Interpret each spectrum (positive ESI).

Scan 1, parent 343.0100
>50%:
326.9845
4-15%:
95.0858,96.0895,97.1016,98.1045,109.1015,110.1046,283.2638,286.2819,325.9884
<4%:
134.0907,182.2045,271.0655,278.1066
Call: Reads as inorganic or metal-containing ion. Eluted at 1750 s.

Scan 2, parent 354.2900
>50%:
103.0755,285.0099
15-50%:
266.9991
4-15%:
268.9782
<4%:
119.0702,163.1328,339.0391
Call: Reads as siloxane background ion. Eluted at 1759 s.

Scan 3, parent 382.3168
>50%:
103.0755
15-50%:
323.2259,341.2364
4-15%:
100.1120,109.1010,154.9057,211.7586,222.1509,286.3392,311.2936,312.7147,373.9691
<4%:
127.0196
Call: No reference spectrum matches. Formula: undetermined. Low-mass fragments fit 109.1010 C8H13+, 100.1120 C6H14N+. Eluted at 1788 s.

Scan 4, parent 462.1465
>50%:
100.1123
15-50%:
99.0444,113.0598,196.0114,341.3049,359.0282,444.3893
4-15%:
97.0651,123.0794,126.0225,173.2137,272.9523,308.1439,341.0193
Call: Reads as siloxane background ion. This scan alone may not settle the call. Eluted at 1791 s.

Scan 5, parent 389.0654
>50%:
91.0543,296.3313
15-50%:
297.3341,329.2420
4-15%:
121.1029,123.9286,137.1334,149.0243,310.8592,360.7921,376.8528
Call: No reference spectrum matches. Formula: undetermined. Low-mass fragments fit 137.1334 C10H17+, 91.0543 C7H7+. Eluted at 1799 s.

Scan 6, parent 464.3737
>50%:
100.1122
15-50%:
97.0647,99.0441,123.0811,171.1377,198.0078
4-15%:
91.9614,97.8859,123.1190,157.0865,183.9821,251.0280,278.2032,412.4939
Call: Tentative composition C28H50NO4+. This scan alone may not settle the call. Eluted at 1813 s.

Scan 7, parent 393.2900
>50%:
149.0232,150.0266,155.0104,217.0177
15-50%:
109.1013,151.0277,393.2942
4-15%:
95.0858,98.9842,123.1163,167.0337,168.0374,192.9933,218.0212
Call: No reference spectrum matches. Formula: undetermined. Low-mass fragments fit 123.1163 C9H15+, 109.1013 C8H13+, 95.0858 C7H11+. Eluted at 1816 s.

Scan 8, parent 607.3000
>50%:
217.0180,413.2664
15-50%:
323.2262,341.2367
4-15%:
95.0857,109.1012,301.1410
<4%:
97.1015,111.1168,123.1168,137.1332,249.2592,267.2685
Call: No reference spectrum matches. Ranked ion formulas (unconfirmed): C25H53O12P2+ 0.13. Low-mass fragments fit 95.0857 C7H11+. Eluted at 1824 s.

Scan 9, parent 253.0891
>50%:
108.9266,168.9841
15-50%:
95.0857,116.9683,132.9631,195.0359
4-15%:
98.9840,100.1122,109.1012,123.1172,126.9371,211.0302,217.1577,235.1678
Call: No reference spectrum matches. Formula: undetermined. Low-mass fragments fit 123.1172 C9H15+, 109.1012 C8H13+, 95.0857 C7H11+. Eluted at 1826 s.

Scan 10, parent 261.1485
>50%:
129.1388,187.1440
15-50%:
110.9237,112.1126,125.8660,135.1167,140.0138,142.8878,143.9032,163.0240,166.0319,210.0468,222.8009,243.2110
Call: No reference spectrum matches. Formula: undetermined. Low-mass fragments fit 135.1167 C10H15+, 129.1388 C7H17N2+, 112.1126 C7H14N+. Eluted at 1828 s.

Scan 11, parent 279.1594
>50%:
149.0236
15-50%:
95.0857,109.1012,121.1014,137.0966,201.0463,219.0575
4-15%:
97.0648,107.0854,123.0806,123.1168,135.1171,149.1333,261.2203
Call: Likely formula C16H22O4 ([M+H]+, ion C16H23O4+). Likely class: Benzene and substituted derivatives. Eluted at 1866 s.
Structure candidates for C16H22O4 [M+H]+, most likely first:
Dibutyl phthalate, CCCCOC(=O)c1ccccc1C(=O)OCCCC (30%)
Diisobutyl phthalate, CC(C)COC(=O)c1ccccc1C(=O)OCC(C)C (7%)
other (63%)

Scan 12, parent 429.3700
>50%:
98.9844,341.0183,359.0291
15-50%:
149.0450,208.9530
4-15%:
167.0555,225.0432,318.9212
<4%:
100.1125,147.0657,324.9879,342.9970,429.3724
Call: Reads as siloxane background ion. Eluted at 1871 s.

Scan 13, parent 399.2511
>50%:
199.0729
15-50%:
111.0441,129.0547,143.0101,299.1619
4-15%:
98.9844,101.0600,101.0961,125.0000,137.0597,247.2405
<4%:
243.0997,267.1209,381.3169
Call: [M+H]+ of C18H39O7P; probably Tri(butoxyethyl)phosphate, CCCCOCCOP(=O)(OCCOCCCC)OCCOCCCC or a near isomer. Eluted at 1883 s.
Structure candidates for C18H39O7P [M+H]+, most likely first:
Tri(butoxyethyl)phosphate, CCCCOCCOP(=O)(OCCOCCCC)OCCOCCCC (44%)
other (56%)

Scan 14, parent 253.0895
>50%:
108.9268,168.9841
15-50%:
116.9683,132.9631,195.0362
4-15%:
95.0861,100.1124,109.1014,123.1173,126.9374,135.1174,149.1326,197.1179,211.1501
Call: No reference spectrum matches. Formula: undetermined. Low-mass fragments fit 149.1326 C11H17+, 123.1173 C9H15+, 109.1014 C8H13+, 95.0861 C7H11+. Eluted at 1892 s.

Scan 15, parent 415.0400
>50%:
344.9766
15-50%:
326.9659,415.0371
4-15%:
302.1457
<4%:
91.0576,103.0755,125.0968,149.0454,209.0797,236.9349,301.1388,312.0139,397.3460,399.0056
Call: Reads as inorganic or metal-containing ion. Eluted at 1900 s.

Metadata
Organism: Mus musculus
Mass spectrometer: LTQ Orbitrap Velos
Preparation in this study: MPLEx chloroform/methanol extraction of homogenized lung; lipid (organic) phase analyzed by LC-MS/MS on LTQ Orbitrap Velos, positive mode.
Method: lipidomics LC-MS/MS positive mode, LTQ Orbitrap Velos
Time: 4 days
Material: lung
Dataset: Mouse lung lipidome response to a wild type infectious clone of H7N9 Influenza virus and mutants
